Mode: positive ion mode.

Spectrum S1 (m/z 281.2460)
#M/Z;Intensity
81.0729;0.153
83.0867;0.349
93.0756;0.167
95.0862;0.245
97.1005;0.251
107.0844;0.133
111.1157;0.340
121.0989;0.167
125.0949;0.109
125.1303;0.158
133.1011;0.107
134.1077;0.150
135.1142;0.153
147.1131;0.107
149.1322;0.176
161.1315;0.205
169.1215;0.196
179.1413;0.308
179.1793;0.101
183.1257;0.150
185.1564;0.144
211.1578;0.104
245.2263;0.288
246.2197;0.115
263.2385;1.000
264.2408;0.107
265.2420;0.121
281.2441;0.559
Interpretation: Composition C18H33O2+; not identified further. Observed at 583 s.

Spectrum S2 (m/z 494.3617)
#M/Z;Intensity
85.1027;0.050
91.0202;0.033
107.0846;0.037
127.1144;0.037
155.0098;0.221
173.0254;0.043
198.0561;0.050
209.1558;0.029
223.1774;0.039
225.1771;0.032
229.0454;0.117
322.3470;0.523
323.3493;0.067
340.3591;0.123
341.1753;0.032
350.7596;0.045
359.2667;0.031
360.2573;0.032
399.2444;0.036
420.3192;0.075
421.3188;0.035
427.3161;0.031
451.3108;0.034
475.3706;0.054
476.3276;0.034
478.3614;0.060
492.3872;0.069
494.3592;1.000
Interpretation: Tentatively the lipid LPE O-20:1 (C25H52NO6P, [M+H]+). This scan alone may not settle the call. Confidence 0.69. Observed at 571 s.
Fragment ions: m/z 107.0846 C8H11+; m/z 155.0098 C3H8O5P+; m/z 322.3470 C22H44N+ (loss of C3H9O6P); m/z 420.3192 C22H47NO4P+ (loss of C3H6O2); m/z 427.3161 C21H48O6P+ (loss of C4H5N); m/z 494.3592 C25H53NO6P+ precursor

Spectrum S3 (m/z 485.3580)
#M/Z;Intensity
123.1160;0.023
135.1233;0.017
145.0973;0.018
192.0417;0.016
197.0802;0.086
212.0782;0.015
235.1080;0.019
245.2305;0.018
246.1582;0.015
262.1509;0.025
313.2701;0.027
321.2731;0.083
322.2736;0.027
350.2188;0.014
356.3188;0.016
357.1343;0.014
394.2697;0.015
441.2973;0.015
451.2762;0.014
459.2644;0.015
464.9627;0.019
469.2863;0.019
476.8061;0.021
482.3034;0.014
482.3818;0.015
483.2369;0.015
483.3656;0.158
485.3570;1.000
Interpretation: Neutral losses: C5H7NO3 to 356.3188. Fragments with one fitting formula: 123.1160 C9H15+. Observed at 581 s.

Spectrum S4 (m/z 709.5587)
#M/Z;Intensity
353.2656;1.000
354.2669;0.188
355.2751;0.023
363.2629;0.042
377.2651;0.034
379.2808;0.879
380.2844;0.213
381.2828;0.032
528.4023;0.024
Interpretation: Best ion formula, uncertain: C42H77O8+. Another ion of the same compound would help confirm this. Confidence 0.62. Observed at 575 s.
Fragment ions: m/z 353.2656 C21H37O4+; m/z 379.2808 C23H39O4+

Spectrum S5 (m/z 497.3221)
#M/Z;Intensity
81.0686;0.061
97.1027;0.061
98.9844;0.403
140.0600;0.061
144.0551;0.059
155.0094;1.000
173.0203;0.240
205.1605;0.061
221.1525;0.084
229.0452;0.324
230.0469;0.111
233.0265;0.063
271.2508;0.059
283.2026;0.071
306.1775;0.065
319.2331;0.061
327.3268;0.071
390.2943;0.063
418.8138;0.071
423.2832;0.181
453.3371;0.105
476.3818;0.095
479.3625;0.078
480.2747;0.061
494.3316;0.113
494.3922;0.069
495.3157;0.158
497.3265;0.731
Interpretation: Tentatively the lipid LPG O-18:1 (C24H49O8P, [M+H]+). Confidence 0.58. Observed at 565 s.
Fragment ions: m/z 81.0686 C6H9+; m/z 98.9844 H4O4P+; m/z 155.0094 C3H8O5P+; m/z 173.0203 C3H10O6P+; m/z 221.1525 C14H21O2+; m/z 229.0452 C6H14O7P+; m/z 283.2026 C13H32O4P+; m/z 327.3268 C21H43O2+ (loss of C3H7O6P); m/z 423.2832 C21H44O6P+ (loss of C3H6O2); m/z 497.3265 C24H50O8P+ precursor

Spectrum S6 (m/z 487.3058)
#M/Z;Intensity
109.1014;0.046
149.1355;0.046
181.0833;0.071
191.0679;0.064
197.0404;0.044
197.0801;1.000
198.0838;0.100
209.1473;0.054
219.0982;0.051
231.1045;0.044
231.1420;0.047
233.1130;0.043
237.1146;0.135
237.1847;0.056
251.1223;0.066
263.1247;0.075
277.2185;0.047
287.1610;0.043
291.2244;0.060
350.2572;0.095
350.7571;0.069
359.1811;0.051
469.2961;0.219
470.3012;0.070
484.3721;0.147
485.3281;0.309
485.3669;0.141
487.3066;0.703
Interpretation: Composition C29H43O6+; not identified further. This scan alone may not settle the call. Confidence 0.91. Observed at 574 s.
Fragment ions: m/z 109.1014 C8H13+; m/z 197.0801 C10H13O4+; m/z 237.1847 C15H25O2+; m/z 287.1610 C18H23O3+; m/z 469.2961 C29H41O5+ (loss of H2O); m/z 487.3066 C29H43O6+ precursor
Chance of each structure for C29H42O6 [M+H]+: Kendomycin, CC1=CC(C)CCC2OC(C3=C(O)C(=O)C(C)=C4OC(O)(C=C43)C(C)CC(C)C1)C(C)C(O)C2C: 0.11; not listed: 0.89

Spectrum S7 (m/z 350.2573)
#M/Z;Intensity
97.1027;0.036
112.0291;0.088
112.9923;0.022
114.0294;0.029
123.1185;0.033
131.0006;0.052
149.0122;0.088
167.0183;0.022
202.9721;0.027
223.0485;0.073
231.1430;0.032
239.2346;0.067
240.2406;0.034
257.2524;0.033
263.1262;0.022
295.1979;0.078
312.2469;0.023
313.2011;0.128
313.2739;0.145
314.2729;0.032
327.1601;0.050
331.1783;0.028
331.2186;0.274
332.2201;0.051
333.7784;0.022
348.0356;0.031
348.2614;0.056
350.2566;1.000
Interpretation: Unassigned. Observed at 571 s.

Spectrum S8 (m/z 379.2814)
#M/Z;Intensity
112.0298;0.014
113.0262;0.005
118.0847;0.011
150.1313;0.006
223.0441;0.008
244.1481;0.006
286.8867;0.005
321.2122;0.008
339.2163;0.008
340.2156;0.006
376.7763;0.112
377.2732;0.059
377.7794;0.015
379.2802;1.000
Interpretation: Best ion formula, uncertain: C21H40NaO4+. Observed at 577 s.

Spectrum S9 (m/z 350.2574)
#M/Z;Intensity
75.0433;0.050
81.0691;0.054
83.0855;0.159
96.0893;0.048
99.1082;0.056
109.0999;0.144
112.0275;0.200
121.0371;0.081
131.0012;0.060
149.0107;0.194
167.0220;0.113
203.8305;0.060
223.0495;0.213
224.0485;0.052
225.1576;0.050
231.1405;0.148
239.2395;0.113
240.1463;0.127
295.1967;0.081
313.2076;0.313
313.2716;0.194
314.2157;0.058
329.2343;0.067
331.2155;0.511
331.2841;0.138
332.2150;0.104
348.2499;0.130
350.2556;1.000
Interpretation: Fragments with one fitting formula: 83.0855 C6H11+, 75.0433 C3H7O2+. Observed at 570 s.

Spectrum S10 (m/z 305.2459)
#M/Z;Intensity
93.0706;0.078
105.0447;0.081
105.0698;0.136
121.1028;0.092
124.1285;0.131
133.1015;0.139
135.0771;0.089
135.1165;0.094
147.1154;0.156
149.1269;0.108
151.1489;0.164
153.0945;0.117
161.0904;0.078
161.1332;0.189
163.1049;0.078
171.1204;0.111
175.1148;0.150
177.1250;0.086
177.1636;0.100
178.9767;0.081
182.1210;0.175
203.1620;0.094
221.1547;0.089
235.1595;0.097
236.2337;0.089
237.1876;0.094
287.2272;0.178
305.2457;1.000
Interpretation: Composition C20H33O2+; not identified further. Observed at 581 s.

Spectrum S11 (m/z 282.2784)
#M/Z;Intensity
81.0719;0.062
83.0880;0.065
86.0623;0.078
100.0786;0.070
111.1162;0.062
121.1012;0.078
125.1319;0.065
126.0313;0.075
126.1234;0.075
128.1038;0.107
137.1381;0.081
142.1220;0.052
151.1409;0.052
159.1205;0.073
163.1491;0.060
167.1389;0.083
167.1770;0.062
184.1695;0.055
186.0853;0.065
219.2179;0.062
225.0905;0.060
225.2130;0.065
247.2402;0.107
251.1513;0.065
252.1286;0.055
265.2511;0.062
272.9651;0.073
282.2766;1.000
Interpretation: Composition C18H36NO+; not identified further. Observed at 575 s.

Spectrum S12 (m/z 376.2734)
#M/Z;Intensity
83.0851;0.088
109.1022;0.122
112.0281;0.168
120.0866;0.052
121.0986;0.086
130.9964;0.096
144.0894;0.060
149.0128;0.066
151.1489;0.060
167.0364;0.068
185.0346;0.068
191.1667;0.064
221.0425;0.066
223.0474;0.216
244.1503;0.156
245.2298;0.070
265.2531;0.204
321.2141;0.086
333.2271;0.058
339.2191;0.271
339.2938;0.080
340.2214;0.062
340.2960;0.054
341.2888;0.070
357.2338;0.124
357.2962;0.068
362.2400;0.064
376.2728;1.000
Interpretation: Neutral losses: HCl to 340.2960. Fragments with one fitting formula: 151.1489 C11H19+, 83.0851 C6H11+. Observed at 581 s.

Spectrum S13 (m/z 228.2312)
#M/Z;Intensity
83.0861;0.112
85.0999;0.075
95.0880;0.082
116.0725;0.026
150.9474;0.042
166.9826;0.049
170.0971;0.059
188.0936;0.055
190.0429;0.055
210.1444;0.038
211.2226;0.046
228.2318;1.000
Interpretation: Best ion formula, uncertain: C14H30NO+. Observed at 577 s.

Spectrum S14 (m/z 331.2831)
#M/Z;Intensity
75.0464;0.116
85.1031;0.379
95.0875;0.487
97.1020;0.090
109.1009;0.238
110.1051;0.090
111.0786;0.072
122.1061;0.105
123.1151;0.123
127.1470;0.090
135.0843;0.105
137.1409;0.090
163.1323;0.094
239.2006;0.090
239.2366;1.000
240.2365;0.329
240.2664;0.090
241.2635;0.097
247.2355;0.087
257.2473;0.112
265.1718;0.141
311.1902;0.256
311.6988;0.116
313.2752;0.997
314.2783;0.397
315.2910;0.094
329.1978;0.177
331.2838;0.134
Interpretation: Tentatively the lipid MG 16:0 (C19H38O4, [M+H]+). Observed at 569 s.

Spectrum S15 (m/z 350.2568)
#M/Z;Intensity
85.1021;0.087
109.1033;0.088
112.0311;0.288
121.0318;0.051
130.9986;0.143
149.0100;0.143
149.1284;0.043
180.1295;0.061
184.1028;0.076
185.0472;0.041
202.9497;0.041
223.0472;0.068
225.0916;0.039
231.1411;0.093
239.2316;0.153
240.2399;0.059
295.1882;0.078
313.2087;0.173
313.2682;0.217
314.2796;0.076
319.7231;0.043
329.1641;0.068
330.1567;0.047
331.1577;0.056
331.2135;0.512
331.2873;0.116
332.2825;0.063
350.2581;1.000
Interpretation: Neutral losses: HCl to 314.2796. Fragments with one fitting formula: 85.1021 C6H13+. Observed at 573 s.

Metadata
Sample origin: Mus musculus
Acquired on: maXis
Preparation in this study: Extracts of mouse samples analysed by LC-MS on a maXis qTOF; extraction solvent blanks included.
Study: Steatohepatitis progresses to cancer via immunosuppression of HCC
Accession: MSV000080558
